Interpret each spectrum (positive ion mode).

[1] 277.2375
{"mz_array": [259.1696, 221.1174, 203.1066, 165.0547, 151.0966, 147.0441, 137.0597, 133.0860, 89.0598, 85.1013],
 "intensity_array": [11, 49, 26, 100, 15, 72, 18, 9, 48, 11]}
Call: Composition C15H33O4+; not identified further. It comes off at 10.0 min.

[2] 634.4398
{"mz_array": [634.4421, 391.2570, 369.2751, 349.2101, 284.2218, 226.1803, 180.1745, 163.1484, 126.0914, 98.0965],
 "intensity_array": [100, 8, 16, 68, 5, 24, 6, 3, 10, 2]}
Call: Best ion formula, uncertain: C33H61N3NaO7+. Another ion of the same compound would help confirm this. It comes off at 10.0 min.
Assigned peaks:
634.4421: precursor
391.2570: C20H36N2NaO4+
369.2751: C20H37N2O4+
349.2101: C17H30N2NaO4+
284.2218: C16H30NO3+
226.1803: C13H24NO2+
180.1745: C12H22N+
126.0914: C7H12NO+

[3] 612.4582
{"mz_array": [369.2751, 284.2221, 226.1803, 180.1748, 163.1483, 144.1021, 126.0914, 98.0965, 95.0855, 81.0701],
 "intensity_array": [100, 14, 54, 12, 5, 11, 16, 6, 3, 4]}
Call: Best ion formula, uncertain: C33H62N3O7+. It comes off at 10.1 min.
Assigned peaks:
369.2751: C20H37N2O4+
284.2221: C16H30NO3+
226.1803: C13H24NO2+
180.1748: C12H22N+
163.1483: C12H19+
144.1021: C7H14NO2+
126.0914: C7H12NO+
98.0965: C6H12N+
81.0701: C6H9+

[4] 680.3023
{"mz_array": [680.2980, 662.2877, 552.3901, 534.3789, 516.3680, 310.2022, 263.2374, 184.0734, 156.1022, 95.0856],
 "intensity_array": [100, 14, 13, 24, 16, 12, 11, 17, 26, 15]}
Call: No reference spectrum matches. No formula scored well. Fragments with one fitting formula: 156.1022 C8H14NO2+, 95.0856 C7H11+. It comes off at 10.1 min.

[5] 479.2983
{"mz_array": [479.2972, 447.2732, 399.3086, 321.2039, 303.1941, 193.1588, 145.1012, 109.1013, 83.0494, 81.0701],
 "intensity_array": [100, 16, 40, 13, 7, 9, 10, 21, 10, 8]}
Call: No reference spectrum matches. Tentative formulas, best first: C25H44NaO7+ (score 0.59, explains 100%). Top candidate: [M+Na]+ of C25H44O7. Assuming C25H44NaO7+: fragments: 447.2732 C24H40NaO6+, 321.2039 C17H30NaO4+, 303.1941 C17H28NaO3+, 193.1588 C13H21O+, 145.1012 C11H13+, 109.1013 C8H13+, 83.0494 C5H7O+, 81.0701 C6H9+. Losses from the precursor: CH4O to 447.2732. It comes off at 10.3 min.

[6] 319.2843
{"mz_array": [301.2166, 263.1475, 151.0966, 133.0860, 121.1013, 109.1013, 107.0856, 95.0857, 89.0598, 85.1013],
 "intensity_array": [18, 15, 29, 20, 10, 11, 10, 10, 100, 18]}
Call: Best ion formula, uncertain: C18H39O4+. This scan alone may not settle the call. It comes off at 10.4 min.
Assigned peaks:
151.0966: C6H15O4+
121.1013: C9H13+
109.1013: C8H13+
107.0856: C8H11+
95.0857: C7H11+
85.1013: C6H13+
Candidates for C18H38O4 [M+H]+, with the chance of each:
Triethylene Glycol Monododecyl Ether, CCCCCCCCCCCCOCCOCCOCCO 11%
something else 89%

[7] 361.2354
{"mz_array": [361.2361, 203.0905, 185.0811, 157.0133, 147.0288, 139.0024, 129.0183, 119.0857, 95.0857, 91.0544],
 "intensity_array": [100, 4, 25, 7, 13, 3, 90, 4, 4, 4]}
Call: Best ion formula, uncertain: C20H34NaO4+. Another ion of the same compound would help confirm this. It comes off at 10.5 min.
Assigned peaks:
361.2361: precursor
185.0811: C9H13O4+
129.0183: C5H5O4+
119.0857: C9H11+
95.0857: C7H11+
91.0544: C7H7+

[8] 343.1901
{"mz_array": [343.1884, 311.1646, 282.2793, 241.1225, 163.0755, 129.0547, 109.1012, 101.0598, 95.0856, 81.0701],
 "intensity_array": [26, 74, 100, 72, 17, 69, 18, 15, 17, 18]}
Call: C21H27O4+; most likely C21H26O4 as [M+H]+. No structure assigned. It comes off at 10.5 min.
Assigned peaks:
343.1884: precursor
311.1646: C20H23O3+ (loss of CH4O)
241.1225: C16H17O2+
163.0755: C10H11O2+
129.0547: C6H9O3+
109.1012: C8H13+
101.0598: C5H9O2+
95.0856: C7H11+
81.0701: C6H9+

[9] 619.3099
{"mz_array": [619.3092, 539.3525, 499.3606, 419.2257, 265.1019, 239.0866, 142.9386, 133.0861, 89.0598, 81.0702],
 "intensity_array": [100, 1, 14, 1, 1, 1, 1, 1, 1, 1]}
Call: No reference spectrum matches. No formula scored well. Fragments with one fitting formula: 133.0861 C6H13O3+, 89.0598 C4H9O2+. It comes off at 10.6 min.

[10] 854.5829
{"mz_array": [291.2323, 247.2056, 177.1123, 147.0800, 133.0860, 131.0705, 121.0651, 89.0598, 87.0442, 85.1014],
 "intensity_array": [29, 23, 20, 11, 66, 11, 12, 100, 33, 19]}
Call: Tentatively CCCCCCCCCc1ccc(OCCOCCOCCOCCOCCOCCOCCOCCOCCOCCOCCOCCOCCOCCO)cc1 or a related isomer (C43H80O15, [M+NH4]+). It comes off at 10.6 min.
Assigned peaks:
291.2323: C19H31O2+
247.2056: C17H27O+
177.1123: C8H17O4+
147.0800: C10H11O+
133.0860: C6H13O3+
131.0705: C6H11O3+
121.0651: C8H9O+
89.0598: C4H9O2+
87.0442: C4H7O2+
85.1014: C6H13+
Candidates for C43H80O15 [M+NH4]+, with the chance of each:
CCCCCCCCCc1ccc(OCCOCCOCCOCCOCCOCCOCCOCCOCCOCCOCCOCCOCCOCCO)cc1 33%
CCC(C)CCC(CC)c1ccc(OCCOCCOCCOCCOCCOCCOCCOCCOCCOCCOCCOCCOCCOCCO)cc1 6%
CCCCCCC(C)(C)c1ccc(OCCOCCOCCOCCOCCOCCOCCOCCOCCOCCOCCOCCOCCOCCO)cc1 4%
something else 57%

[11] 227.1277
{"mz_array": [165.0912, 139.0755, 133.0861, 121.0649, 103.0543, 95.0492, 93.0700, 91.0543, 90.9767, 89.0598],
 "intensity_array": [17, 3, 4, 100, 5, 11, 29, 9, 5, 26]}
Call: C12H19O4+; most likely C12H18O4 as [M+H]+. No structure assigned. It comes off at 10.8 min.
Assigned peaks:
165.0912: C10H13O2+ (loss of C2H6O2)
133.0861: C6H13O3+ (loss of C6H6O)
121.0649: C8H9O+
103.0543: C8H7+
95.0492: C6H7O+
93.0700: C7H9+
91.0543: C7H7+
89.0598: C4H9O2+
Candidates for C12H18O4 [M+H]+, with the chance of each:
2-[2-(2-phenoxyethoxy)ethoxy]ethanol, OCCOCCOCCOc1ccccc1 47%
something else 53%

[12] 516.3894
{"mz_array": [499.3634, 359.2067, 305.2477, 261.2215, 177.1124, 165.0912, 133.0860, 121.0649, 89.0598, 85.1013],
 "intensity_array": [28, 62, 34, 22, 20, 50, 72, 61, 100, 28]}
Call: Tentatively CCCCCCCCCCc1ccc(OCCOCCOCCOCCOCCOCCO)cc1 or a related isomer (C28H50O7, [M+NH4]+). Class: Benzene and substituted derivatives. It comes off at 10.9 min.
Assigned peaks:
499.3634: C28H51O7+ (loss of NH3)
359.2067: C18H31O7+
261.2215: C18H29O+
165.0912: C10H13O2+
121.0649: C8H9O+
85.1013: C6H13+
Candidates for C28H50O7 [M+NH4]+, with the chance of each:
CCCCCCCCCCc1ccc(OCCOCCOCCOCCOCCOCCO)cc1 30%
CCCCCCCC(C)(C)c1ccc(OCCOCCOCCOCCOCCOCCO)cc1 (in silico) 3%
something else 67%

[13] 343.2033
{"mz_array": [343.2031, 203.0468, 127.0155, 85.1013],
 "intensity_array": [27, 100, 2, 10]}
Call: C18H32O4P+; most likely C18H31O4P as [M+H]+. No structure assigned. It comes off at 10.9 min.
Assigned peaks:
343.2031: precursor
203.0468: C8H12O4P+
85.1013: C6H13+
Candidates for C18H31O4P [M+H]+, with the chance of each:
CCOP(=O)(Cc1cc(C(C)(C)C)c(O)c(C(C)(C)C)c1)OC 18%
something else 82%

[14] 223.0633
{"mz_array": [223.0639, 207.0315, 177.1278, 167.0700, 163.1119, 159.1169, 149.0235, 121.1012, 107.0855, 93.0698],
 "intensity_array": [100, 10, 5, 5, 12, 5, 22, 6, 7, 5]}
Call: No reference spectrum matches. No formula scored well. Fragments with one fitting formula: 107.0855 C8H11+, 93.0698 C7H9+. It comes off at 11.2 min.

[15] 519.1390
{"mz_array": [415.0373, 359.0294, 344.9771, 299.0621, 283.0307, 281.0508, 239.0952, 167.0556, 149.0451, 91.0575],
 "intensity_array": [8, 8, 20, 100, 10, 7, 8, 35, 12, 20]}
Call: Reads as siloxane background ion. It comes off at 11.2 min.

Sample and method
Source given for the study: environmental samples
MS platform: Q Exactive
Sample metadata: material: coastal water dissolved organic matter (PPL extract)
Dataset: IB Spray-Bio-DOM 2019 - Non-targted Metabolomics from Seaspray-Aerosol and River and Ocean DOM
